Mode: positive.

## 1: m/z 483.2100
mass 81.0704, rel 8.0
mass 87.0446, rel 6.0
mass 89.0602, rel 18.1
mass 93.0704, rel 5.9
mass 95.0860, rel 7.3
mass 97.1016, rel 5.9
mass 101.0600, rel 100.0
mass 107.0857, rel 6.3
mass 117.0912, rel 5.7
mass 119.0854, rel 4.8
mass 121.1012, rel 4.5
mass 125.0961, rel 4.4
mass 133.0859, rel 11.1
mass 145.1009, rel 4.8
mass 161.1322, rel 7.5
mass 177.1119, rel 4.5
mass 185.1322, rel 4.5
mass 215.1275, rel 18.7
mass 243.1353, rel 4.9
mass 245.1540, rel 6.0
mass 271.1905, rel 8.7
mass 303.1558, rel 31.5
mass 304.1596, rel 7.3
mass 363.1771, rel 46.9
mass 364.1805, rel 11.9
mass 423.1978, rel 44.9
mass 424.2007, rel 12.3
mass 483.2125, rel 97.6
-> Fragments with one fitting formula: 161.1322 C12H17+, 107.0857 C8H11+, 97.1016 C7H13+, 95.0860 C7H11+, 93.0704 C7H9+, 89.0602 C4H9O2+, 87.0446 C4H7O2+, 81.0704 C6H9+. Commonly read as 89.0602 (polyethylene glycol unit), though other structures fit. No formula scored well. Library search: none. Elutes at 4.4 min.

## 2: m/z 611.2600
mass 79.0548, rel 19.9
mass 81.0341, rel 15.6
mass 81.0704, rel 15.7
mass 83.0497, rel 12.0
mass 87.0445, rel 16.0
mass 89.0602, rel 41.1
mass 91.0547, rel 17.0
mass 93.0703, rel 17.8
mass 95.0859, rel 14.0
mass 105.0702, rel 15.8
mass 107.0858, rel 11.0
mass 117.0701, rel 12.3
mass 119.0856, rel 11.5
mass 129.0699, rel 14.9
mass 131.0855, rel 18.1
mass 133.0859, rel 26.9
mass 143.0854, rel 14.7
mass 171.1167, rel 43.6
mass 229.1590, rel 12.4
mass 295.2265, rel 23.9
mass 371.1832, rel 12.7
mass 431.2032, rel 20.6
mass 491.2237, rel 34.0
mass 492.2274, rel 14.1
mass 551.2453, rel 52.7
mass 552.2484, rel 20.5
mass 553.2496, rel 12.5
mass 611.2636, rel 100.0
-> Fragments with one fitting formula: 171.1167 C13H15+, 143.0854 C11H11+, 131.0855 C10H11+, 129.0699 C10H9+, 119.0856 C9H11+, 117.0701 C9H9+, 107.0858 C8H11+, 105.0702 C8H9+, 95.0859 C7H11+, 93.0703 C7H9+, 91.0547 C7H7+, 89.0602 C4H9O2+, 87.0445 C4H7O2+, 81.0704 C6H9+, 81.0341 C5H5O+, 79.0548 C6H7+. Commonly read as 91.0547 (benzyl or tropylium), 89.0602 (polyethylene glycol unit), though other structures fit. No formula scored well. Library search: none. Elutes at 4.4 min.

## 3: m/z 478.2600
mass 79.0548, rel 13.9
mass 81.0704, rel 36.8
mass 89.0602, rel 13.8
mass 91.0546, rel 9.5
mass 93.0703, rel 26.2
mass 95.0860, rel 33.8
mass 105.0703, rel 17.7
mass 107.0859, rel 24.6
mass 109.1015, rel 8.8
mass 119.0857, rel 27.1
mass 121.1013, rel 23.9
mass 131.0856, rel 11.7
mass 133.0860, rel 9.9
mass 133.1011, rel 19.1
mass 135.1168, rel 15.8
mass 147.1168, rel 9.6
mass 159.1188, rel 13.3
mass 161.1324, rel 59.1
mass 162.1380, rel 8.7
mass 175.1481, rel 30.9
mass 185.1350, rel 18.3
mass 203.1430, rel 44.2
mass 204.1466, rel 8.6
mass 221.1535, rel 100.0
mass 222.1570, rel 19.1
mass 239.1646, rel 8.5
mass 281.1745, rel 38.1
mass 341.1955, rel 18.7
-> Fragments with one fitting formula: 161.1324 C12H17+, 147.1168 C11H15+, 135.1168 C10H15+, 131.0856 C10H11+, 121.1013 C9H13+, 119.0857 C9H11+, 109.1015 C8H13+, 107.0859 C8H11+, 105.0703 C8H9+, 95.0860 C7H11+, 93.0703 C7H9+, 91.0546 C7H7+, 89.0602 C4H9O2+, 81.0704 C6H9+, 79.0548 C6H7+. No formula scored well. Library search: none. Elutes at 4.4 min.

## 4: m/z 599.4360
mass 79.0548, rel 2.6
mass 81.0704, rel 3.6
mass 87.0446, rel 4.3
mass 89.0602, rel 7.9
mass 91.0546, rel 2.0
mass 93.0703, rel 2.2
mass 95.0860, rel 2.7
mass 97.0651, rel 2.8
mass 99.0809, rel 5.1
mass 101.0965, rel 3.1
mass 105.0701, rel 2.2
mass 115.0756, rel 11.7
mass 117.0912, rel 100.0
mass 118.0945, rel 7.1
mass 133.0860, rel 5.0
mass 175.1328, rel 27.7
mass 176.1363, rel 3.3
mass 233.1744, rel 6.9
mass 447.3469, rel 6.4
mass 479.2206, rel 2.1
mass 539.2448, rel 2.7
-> [M+H]+ of C30H62O11; a weak lead is PPG (10), CC(O)COC(C)COC(C)COC(C)COC(C)COC(C)COC(C)COC(C)COC(C)COC(C)CO or something close to it. Confidence 0.57. Elutes at 4.4 min.
Peaks: m/z 87.0446 C4H7O2+; m/z 89.0602 C4H9O2+; m/z 99.0809 C6H11O+; m/z 115.0756 C6H11O2+; m/z 117.0912 C6H13O2+; m/z 175.1328 C9H19O3+; m/z 233.1744 C12H25O4+
Candidates for C30H62O11 [M+H]+, with the chance of each: PPG (10), CC(O)COC(C)COC(C)COC(C)COC(C)COC(C)COC(C)COC(C)COC(C)COC(C)CO 0.28; other 0.72

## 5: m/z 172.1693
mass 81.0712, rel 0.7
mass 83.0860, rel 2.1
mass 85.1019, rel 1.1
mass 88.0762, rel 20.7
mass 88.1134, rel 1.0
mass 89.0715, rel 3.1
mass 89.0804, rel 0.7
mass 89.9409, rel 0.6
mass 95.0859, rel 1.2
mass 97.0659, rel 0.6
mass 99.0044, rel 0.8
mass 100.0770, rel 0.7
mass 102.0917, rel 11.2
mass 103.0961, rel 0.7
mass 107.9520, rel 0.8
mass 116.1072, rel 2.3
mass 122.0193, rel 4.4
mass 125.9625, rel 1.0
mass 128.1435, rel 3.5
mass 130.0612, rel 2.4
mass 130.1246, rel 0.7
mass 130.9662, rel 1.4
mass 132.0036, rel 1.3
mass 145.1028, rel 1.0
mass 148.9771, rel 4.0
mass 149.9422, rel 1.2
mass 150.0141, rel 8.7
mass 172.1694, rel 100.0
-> Ion C10H22NO+, likely [M+H]+ of C10H21NO; structure open. A better scan would help confirm this. Confidence 0.81. Elutes at 4.4 min.
Peaks: m/z 83.0860 C6H11+; m/z 85.1019 C6H13+; m/z 88.0762 C4H10NO+; m/z 88.1134 C5H14N+; m/z 95.0859 C7H11+; m/z 102.0917 C5H12NO+; m/z 116.1072 C6H14NO+; m/z 128.1435 C8H18N+; m/z 172.1694 C10H22NO+ precursor
Candidates for C10H21NO [M+H]+, with the chance of each: Decanamide, CCCCCCCCCC(N)=O 0.13; N,7-dimethyloctanamide, CNC(=O)CCCCCC(C)C 0.04; other 0.83

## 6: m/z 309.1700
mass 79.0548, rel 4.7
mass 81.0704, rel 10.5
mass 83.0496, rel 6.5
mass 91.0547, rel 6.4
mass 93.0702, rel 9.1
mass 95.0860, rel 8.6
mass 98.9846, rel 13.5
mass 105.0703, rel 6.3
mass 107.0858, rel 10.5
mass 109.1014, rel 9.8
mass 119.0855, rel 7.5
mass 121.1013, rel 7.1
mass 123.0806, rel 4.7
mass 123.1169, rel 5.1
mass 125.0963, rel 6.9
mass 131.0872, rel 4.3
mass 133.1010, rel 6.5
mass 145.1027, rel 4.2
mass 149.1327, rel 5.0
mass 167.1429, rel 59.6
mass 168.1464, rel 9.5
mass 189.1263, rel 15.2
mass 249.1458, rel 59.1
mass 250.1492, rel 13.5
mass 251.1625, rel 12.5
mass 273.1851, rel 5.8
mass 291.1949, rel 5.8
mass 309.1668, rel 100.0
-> Fragments with one fitting formula: 149.1327 C11H17+, 123.1169 C9H15+, 121.1013 C9H13+, 119.0855 C9H11+, 109.1014 C8H13+, 107.0858 C8H11+, 105.0703 C8H9+, 95.0860 C7H11+, 93.0702 C7H9+, 91.0547 C7H7+, 81.0704 C6H9+, 79.0548 C6H7+. No formula scored well. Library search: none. Elutes at 4.4 min.

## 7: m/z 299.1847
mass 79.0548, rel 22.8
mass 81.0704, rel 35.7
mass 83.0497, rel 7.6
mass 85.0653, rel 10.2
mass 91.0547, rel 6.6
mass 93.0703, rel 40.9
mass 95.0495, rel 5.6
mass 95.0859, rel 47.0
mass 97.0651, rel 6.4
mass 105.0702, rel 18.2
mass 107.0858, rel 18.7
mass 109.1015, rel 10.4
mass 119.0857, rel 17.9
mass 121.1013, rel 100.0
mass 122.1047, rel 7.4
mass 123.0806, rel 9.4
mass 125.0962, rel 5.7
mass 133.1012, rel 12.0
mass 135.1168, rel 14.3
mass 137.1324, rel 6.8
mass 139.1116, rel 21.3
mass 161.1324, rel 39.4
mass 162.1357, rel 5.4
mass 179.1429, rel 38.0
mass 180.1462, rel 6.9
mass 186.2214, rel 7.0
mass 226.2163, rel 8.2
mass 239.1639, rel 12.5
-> Ion C16H27O5+, likely [M+H]+ of C16H26O5; structure open. Confidence 0.73. Elutes at 4.5 min.
Peaks: m/z 79.0548 C6H7+; m/z 81.0704 C6H9+; m/z 83.0497 C5H7O+; m/z 85.0653 C5H9O+; m/z 91.0547 C7H7+; m/z 93.0703 C7H9+; m/z 95.0495 C6H7O+; m/z 95.0859 C7H11+; m/z 97.0651 C6H9O+; m/z 105.0702 C8H9+; m/z 107.0858 C8H11+; m/z 109.1015 C8H13+; m/z 119.0857 C9H11+; m/z 121.1013 C9H13+; m/z 123.0806 C8H11O+; m/z 125.0962 C8H13O+; m/z 135.1168 C10H15+; m/z 137.1324 C10H17+; m/z 139.1116 C9H15O+; m/z 161.1324 C12H17+; m/z 179.1429 C12H19O+; m/z 239.1639 C14H23O3+

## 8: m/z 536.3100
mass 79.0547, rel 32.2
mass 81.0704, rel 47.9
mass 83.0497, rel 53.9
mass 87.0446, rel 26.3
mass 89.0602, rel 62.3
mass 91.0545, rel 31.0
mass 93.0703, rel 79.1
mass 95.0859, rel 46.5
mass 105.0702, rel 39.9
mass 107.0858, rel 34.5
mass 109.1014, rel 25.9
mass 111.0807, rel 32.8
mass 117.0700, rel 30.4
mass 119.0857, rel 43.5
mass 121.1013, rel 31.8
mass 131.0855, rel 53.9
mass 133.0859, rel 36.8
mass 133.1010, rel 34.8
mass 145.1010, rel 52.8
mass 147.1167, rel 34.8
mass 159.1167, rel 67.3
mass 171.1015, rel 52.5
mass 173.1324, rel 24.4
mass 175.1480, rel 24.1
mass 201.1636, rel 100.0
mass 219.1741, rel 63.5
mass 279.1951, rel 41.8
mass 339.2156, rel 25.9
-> Ion C25H46NO11+, likely [M+NH4]+ of C25H42O11; structure open. Confidence 0.80. Elutes at 4.5 min.
Peaks: m/z 79.0547 C6H7+; m/z 81.0704 C6H9+; m/z 83.0497 C5H7O+; m/z 87.0446 C4H7O2+; m/z 89.0602 C4H9O2+; m/z 91.0545 C7H7+; m/z 93.0703 C7H9+; m/z 95.0859 C7H11+; m/z 105.0702 C8H9+; m/z 107.0858 C8H11+; m/z 109.1014 C8H13+; m/z 111.0807 C7H11O+; m/z 117.0700 C9H9+; m/z 119.0857 C9H11+; m/z 121.1013 C9H13+; m/z 131.0855 C10H11+; m/z 145.1010 C11H13+; m/z 147.1167 C11H15+; m/z 159.1167 C12H15+; m/z 171.1015 C9H15O3+; m/z 173.1324 C13H17+; m/z 175.1480 C13H19+; m/z 201.1636 C15H21+; m/z 219.1741 C15H23O+; m/z 279.1951 C17H27O3+; m/z 339.2156 C19H31O5+

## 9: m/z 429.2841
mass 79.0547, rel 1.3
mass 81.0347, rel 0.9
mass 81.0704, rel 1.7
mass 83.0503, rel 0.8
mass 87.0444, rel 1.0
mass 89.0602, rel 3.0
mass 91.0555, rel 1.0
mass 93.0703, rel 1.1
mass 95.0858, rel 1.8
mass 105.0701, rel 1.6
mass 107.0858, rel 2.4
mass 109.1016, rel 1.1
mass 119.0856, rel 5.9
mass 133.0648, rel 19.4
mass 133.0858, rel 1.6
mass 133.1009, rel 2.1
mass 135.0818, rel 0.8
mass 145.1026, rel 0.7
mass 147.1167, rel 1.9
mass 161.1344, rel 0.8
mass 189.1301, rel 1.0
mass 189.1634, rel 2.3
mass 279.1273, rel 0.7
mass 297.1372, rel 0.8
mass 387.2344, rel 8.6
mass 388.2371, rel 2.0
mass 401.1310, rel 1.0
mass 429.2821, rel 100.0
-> Fragments with one fitting formula: 147.1167 C11H15+, 119.0856 C9H11+, 109.1016 C8H13+, 107.0858 C8H11+, 105.0701 C8H9+, 95.0858 C7H11+, 93.0703 C7H9+, 91.0555 C7H7+, 89.0602 C4H9O2+, 87.0444 C4H7O2+, 81.0704 C6H9+, 79.0547 C6H7+. Commonly read as 89.0602 (polyethylene glycol unit), though other structures fit. No formula scored well. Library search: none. Elutes at 4.5 min.

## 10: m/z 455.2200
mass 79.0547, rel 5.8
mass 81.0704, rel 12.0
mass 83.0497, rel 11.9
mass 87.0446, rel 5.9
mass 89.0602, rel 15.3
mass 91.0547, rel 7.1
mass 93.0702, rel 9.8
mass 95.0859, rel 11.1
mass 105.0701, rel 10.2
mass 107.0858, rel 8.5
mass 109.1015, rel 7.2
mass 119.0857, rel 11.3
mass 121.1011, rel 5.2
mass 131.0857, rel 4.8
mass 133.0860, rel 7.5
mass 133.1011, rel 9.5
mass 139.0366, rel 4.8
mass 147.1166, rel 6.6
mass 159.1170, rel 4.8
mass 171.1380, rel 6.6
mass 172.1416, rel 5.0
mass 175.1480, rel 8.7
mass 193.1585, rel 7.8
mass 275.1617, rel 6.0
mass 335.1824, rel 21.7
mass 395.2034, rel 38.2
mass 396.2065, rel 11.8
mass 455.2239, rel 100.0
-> Fragments with one fitting formula: 159.1170 C12H15+, 147.1166 C11H15+, 131.0857 C10H11+, 121.1011 C9H13+, 119.0857 C9H11+, 109.1015 C8H13+, 107.0858 C8H11+, 105.0701 C8H9+, 95.0859 C7H11+, 93.0702 C7H9+, 91.0547 C7H7+, 89.0602 C4H9O2+, 87.0446 C4H7O2+, 81.0704 C6H9+, 79.0547 C6H7+. Commonly read as 91.0547 (benzyl or tropylium), 89.0602 (polyethylene glycol unit), though other structures fit. No formula scored well. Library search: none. Elutes at 4.5 min.

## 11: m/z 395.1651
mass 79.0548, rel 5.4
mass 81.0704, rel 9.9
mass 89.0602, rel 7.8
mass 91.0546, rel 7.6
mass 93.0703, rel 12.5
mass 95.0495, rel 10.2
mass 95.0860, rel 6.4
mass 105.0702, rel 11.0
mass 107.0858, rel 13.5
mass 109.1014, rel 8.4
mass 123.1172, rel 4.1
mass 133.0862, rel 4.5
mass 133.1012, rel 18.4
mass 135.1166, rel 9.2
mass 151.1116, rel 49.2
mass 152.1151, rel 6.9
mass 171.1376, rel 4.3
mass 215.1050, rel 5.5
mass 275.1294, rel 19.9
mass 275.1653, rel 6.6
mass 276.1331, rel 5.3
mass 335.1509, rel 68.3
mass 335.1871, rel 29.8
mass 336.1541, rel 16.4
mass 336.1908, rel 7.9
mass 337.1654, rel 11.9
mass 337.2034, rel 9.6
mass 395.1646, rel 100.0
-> Fragments with one fitting formula: 135.1166 C10H15+, 123.1172 C9H15+, 109.1014 C8H13+, 107.0858 C8H11+, 105.0702 C8H9+, 95.0860 C7H11+, 93.0703 C7H9+, 91.0546 C7H7+, 89.0602 C4H9O2+, 81.0704 C6H9+, 79.0548 C6H7+. No formula scored well. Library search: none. Elutes at 4.5 min.

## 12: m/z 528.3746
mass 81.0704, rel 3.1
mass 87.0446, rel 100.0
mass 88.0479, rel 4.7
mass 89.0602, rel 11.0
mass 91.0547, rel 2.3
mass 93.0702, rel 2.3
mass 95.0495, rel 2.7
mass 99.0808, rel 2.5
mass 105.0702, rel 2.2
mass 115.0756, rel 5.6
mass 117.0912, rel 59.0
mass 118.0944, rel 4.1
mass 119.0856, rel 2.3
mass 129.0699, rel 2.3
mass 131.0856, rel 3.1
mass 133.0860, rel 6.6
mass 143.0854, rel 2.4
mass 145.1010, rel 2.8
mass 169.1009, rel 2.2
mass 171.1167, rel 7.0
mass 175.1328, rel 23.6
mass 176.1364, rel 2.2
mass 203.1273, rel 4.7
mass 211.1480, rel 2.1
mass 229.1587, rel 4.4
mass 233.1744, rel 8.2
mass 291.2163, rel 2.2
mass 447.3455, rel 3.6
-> Tentative formulas, best first: C25H54NO10+ 0.54; C29H54NO5S+ 0.08. If right, neutral C25H50O10, [M+NH4]+. Under C25H54NO10+: main product ions: 233.1744 C12H25O4+, 229.1587 C16H21O+, 203.1273 C10H19O4+, 175.1328 C9H19O3+, 171.1167 C13H15+, 117.0912 C6H13O2+, 115.0756 C6H11O2+, 89.0602 C4H9O2+, 87.0446 C4H7O2+. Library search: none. Elutes at 4.5 min.

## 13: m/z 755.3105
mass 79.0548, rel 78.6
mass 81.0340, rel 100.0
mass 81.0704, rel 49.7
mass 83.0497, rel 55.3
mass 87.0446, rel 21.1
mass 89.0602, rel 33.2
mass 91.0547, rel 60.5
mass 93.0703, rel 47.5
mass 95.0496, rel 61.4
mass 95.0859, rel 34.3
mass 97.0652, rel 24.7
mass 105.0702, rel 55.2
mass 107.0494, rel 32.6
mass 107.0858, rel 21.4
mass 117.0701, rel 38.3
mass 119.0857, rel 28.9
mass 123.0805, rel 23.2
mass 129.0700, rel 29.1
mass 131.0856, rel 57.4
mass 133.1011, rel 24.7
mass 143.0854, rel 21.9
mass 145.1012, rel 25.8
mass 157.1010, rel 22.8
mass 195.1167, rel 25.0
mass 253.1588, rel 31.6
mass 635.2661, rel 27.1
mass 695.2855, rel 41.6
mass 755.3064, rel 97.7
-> Best ion formula, uncertain: C34H52NaO17+. Another ion of the same compound would help confirm this. Confidence 0.65. Elutes at 4.5 min.
Peaks: m/z 79.0548 C6H7+; m/z 81.0340 C5H5O+; m/z 81.0704 C6H9+; m/z 83.0497 C5H7O+; m/z 87.0446 C4H7O2+; m/z 89.0602 C4H9O2+; m/z 91.0547 C7H7+; m/z 93.0703 C7H9+; m/z 95.0496 C6H7O+; m/z 95.0859 C7H11+; m/z 97.0652 C6H9O+; m/z 105.0702 C8H9+; m/z 107.0494 C7H7O+; m/z 107.0858 C8H11+; m/z 117.0701 C9H9+; m/z 119.0857 C9H11+; m/z 123.0805 C8H11O+; m/z 129.0700 C10H9+; m/z 131.0856 C10H11+; m/z 143.0854 C11H11+; m/z 145.1012 C11H13+; m/z 157.1010 C12H13+; m/z 195.1167 C15H15+; m/z 253.1588 C18H21O+; m/z 635.2661 C30H44NaO13+; m/z 695.2855 C32H48NaO15+; m/z 755.3064 C34H52NaO17+ precursor

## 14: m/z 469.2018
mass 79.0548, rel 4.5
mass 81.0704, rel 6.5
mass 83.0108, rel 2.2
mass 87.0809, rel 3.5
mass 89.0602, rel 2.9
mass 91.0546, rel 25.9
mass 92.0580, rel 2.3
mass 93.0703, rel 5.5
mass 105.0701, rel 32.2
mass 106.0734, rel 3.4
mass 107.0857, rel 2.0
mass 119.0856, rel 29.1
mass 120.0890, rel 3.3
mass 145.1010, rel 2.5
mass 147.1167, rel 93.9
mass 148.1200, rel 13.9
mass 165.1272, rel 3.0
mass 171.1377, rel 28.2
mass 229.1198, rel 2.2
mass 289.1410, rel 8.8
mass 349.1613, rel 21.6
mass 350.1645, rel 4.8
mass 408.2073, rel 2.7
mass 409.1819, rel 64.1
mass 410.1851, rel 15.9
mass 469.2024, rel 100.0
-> Best ion formula, uncertain: C21H34NaO10+. Another ion of the same compound would help confirm this. Confidence 0.60. Elutes at 4.5 min.
Peaks: m/z 79.0548 C6H7+; m/z 81.0704 C6H9+; m/z 91.0546 C7H7+; m/z 93.0703 C7H9+; m/z 105.0701 C8H9+; m/z 119.0856 C9H11+; m/z 147.1167 C11H15+; m/z 171.1377 C10H19O2+; m/z 289.1410 C15H22NaO4+; m/z 349.1613 C17H26NaO6+; m/z 409.1819 C19H30NaO8+; m/z 469.2024 C21H34NaO10+ precursor

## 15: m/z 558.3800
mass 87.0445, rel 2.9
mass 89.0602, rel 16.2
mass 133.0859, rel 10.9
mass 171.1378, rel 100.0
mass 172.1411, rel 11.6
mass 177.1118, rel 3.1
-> [M+NH4]+ of C26H52O11, probably CCCCCCCC(=O)OCCOCCOCCOCCOCCOCCOCCOCCOCCO. Class: Fatty Acyls. Confidence 0.74. Elutes at 4.5 min.
Peaks: m/z 89.0602 C4H9O2+; m/z 171.1378 C10H19O2+
Candidates for C26H52O11 [M+NH4]+, with the chance of each: CCCCCCCC(=O)OCCOCCOCCOCCOCCOCCOCCOCCOCCO 0.74; CCCCC(CC)C(=O)OCCOCCOCCOCCOCCOCCOCCOCCOCCO 0.05; other 0.21

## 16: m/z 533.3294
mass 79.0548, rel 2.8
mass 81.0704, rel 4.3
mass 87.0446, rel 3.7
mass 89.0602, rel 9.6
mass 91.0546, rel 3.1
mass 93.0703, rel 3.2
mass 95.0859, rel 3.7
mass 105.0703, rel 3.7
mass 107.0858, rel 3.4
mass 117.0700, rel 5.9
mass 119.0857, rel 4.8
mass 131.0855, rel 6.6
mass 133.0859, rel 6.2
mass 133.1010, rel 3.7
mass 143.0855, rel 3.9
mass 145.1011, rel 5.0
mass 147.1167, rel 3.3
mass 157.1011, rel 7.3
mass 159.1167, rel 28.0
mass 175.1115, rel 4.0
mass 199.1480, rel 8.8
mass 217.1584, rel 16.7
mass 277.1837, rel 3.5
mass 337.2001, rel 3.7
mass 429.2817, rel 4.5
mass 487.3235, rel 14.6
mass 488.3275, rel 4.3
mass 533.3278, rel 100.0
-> Losses from the precursor: CH2O2 to 487.3235. Fragments with one fitting formula: 159.1167 C12H15+, 157.1011 C12H13+, 147.1167 C11H15+, 145.1011 C11H13+, 143.0855 C11H11+, 131.0855 C10H11+, 119.0857 C9H11+, 117.0700 C9H9+, 107.0858 C8H11+, 105.0703 C8H9+, 95.0859 C7H11+, 93.0703 C7H9+, 91.0546 C7H7+, 89.0602 C4H9O2+, 87.0446 C4H7O2+, 81.0704 C6H9+, 79.0548 C6H7+. Commonly read as 89.0602 (polyethylene glycol unit), though other structures fit. No formula scored well. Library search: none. Elutes at 4.6 min.

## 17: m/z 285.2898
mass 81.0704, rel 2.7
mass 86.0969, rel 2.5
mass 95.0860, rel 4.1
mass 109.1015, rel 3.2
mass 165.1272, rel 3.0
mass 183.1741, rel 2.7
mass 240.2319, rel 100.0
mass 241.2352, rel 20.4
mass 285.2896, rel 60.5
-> Likely N-[3-(Dimethylamino)propyl]dodecanamide, CCCCCCCCCCCC(=O)NCCCN(C)C or a close isomer (C17H36N2O, [M+H]+). Class: Fatty Acyls. Confidence 0.90. Elutes at 4.6 min.
Peaks: m/z 95.0860 C7H11+; m/z 240.2319 C15H30NO+; m/z 285.2896 C17H37N2O+ precursor
Candidates for C17H36N2O [M+H]+, with the chance of each: N-[3-(Dimethylamino)propyl]dodecanamide, CCCCCCCCCCCC(=O)NCCCN(C)C 0.90; other 0.10

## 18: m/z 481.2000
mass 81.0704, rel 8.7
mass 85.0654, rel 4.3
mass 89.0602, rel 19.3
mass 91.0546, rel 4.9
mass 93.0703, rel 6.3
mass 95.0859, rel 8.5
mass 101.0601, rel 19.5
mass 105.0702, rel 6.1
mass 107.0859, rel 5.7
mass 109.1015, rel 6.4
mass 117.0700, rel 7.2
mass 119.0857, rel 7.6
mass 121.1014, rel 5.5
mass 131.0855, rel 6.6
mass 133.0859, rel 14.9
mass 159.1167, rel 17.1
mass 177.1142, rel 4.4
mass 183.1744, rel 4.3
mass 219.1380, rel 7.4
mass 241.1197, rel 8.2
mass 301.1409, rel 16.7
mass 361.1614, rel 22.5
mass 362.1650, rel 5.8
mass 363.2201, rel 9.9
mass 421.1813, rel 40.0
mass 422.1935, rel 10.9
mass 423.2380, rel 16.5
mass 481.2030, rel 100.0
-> Losses from the precursor: C2H4O2 to 421.1813. Fragments with one fitting formula: 159.1167 C12H15+, 131.0855 C10H11+, 121.1014 C9H13+, 119.0857 C9H11+, 117.0700 C9H9+, 109.1015 C8H13+, 107.0859 C8H11+, 105.0702 C8H9+, 95.0859 C7H11+, 93.0703 C7H9+, 91.0546 C7H7+, 89.0602 C4H9O2+, 85.0654 C5H9O+, 81.0704 C6H9+. Commonly read as 89.0602 (polyethylene glycol unit), though other structures fit. No formula scored well. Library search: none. Elutes at 4.6 min.

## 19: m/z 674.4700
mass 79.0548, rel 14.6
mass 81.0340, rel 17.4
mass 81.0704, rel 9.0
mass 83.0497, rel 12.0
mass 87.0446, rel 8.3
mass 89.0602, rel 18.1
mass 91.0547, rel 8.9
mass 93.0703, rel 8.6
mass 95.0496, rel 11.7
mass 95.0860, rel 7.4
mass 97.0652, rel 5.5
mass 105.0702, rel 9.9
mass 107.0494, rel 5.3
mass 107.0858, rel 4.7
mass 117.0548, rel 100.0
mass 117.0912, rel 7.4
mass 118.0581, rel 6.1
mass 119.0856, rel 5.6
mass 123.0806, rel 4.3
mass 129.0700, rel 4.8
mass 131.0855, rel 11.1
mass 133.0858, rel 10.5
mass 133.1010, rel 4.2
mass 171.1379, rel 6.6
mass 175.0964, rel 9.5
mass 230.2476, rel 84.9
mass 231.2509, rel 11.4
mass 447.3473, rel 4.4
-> Fragments with one fitting formula: 131.0855 C10H11+, 119.0856 C9H11+, 117.0548 C5H9O3+, 105.0702 C8H9+, 95.0860 C7H11+, 93.0703 C7H9+, 91.0547 C7H7+, 89.0602 C4H9O2+, 87.0446 C4H7O2+, 81.0704 C6H9+, 79.0548 C6H7+. Commonly read as 89.0602 (polyethylene glycol unit), though other structures fit. No formula scored well. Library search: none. Elutes at 4.6 min.

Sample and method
Organism or sample type: Homo sapiens
Instrument: Q Exactive
Preparation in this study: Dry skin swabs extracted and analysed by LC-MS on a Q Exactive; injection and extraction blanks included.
This injection: clinical group: pre rupture; material: skin swab, left hip (dry swab); time: 2 days since placement
Data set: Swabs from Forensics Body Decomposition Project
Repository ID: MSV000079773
